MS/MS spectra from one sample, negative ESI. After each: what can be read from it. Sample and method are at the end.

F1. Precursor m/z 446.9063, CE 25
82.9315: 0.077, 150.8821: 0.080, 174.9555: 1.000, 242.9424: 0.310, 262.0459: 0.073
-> Reads as inorganic or metal-containing ion. Observed at 759 s.

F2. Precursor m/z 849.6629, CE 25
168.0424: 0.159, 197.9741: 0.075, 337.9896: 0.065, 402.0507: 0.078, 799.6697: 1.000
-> A weak lead: SM 42:1;O2, C47H95N2O6P, [M+Cl]-. This scan alone may not settle the call. Observed at 768 s.

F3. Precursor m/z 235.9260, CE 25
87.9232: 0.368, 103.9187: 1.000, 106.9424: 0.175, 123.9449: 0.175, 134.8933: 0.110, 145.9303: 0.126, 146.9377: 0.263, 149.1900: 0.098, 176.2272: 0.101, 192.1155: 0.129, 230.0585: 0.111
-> Reads as inorganic or metal-containing ion. Observed at 766 s.

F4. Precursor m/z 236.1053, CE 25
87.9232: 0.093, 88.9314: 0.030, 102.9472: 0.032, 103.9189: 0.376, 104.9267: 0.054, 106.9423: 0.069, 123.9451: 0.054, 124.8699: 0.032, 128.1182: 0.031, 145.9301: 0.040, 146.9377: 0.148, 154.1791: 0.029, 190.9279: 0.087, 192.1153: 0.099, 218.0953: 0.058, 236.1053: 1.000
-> Reads as inorganic or metal-containing ion. The spectrum may be mixed. Observed at 761 s.

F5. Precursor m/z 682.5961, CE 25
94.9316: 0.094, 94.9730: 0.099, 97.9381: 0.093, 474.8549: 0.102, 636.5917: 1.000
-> Reads as inorganic or metal-containing ion. Observed at 754 s.

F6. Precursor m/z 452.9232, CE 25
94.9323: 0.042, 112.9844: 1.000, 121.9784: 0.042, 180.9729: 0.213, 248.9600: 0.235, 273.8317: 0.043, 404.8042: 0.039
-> Reads as inorganic or metal-containing ion. Observed at 760 s.

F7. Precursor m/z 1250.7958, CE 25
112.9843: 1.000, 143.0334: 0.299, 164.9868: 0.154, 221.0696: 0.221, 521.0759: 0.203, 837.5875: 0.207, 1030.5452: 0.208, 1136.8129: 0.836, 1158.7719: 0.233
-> Tentative composition C62H117NNaO22-. Another ion of the same compound would help confirm this. Observed at 762 s.

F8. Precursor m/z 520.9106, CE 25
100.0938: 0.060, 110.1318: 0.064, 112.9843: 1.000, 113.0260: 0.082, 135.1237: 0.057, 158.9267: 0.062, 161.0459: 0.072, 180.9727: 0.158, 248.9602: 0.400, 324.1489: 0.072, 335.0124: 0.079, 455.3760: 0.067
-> Reads as inorganic or metal-containing ion. Observed at 767 s.

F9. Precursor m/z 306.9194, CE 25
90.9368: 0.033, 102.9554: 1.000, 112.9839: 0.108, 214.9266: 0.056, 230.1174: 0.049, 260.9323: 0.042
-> Reads as inorganic or metal-containing ion. Observed at 763 s.

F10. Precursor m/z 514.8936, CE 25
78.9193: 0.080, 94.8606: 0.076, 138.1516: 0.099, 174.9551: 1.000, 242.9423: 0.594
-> Reads as inorganic or metal-containing ion. Observed at 764 s.

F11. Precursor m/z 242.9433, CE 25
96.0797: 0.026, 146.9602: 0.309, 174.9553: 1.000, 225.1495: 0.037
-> Reads as inorganic or metal-containing ion. This scan alone may not settle the call. Observed at 762 s.

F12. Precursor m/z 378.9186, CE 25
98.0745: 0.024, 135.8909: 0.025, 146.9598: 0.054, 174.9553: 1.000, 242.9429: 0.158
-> Reads as inorganic or metal-containing ion. Observed at 762 s.

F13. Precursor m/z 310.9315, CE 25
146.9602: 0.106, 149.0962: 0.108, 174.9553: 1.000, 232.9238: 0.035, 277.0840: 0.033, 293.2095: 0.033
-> Reads as inorganic or metal-containing ion. The spectrum may be mixed. Observed at 762 s.

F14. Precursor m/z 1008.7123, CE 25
89.0230: 0.258, 97.0279: 0.053, 101.0229: 0.339, 102.9548: 0.029, 108.0847: 0.059, 112.0817: 0.033, 113.0233: 0.271, 119.0335: 0.130, 131.0337: 0.033, 143.0340: 0.102 [C6H7O4-], 161.0449: 0.157 [C6H9O5-], 179.0555: 0.222 [C6H11O6-], 230.7666: 0.029, 243.9859: 0.033, 325.9403: 0.028, 367.3584: 0.043 [C24H47O2-], 450.6613: 0.033, 526.4235: 0.029, 606.1296: 0.029, 612.5962: 0.035, 648.6345: 0.155, 749.0926: 0.034, 792.6708: 0.081 [C48H90NO7-], 810.6824: 0.143 [C48H92NO8-], 873.6180: 0.035, 972.7325: 1.000 [C54H102NO13- (loss of HCl)], 1008.7096: 0.528 [precursor]
-> Ion C54H103ClNO13-, likely [M+Cl]- of C54H103NO13; structure open. Observed at 756 s.

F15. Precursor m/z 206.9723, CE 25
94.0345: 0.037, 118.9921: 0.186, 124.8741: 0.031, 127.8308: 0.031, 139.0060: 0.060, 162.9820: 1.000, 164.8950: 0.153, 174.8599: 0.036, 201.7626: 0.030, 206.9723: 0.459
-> Reads as inorganic or metal-containing ion. Observed at 759 s.

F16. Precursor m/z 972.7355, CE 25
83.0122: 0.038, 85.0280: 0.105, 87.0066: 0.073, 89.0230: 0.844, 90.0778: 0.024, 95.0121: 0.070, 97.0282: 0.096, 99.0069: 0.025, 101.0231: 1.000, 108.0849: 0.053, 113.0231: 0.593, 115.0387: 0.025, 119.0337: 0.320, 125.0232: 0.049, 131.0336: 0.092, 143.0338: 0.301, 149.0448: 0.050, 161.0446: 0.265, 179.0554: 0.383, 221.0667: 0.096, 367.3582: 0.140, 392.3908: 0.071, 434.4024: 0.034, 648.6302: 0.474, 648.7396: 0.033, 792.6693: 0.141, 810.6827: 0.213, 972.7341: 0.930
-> Composition C54H102NO13-; not identified further. Observed at 757 s.

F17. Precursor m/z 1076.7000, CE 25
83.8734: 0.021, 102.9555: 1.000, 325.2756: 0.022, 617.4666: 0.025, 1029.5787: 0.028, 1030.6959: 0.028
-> Tentative composition C55H104ClNNaO15-. Another ion of the same compound would help confirm this. Observed at 757 s.

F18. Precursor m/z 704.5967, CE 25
86.0245: 0.097 [C3H4NO2-], 219.0757: 0.105, 373.7689: 0.121, 658.6119: 0.213, 668.6188: 1.000 [C41H82NO5- (loss of HCl)], 704.5921: 0.168 [precursor]
-> Tentative composition C41H83ClNO5-. Observed at 754 s.

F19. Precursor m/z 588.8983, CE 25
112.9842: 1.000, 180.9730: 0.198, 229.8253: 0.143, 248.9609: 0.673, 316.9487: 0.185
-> Reads as inorganic or metal-containing ion. Observed at 762 s.

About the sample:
Acquired on: Thermo Q Exactive Orbitrap
Sample: method: negative ion mode; run type: pooled QC; material: Renal cancer cells (RCC4); sample source: Renal cancer cells (RCC4) Factor Value[Ion; chromatography: Reversed phase; ACQUITY UPLC CSH C18 (150 x 2.1mm,1.7um)
Dataset: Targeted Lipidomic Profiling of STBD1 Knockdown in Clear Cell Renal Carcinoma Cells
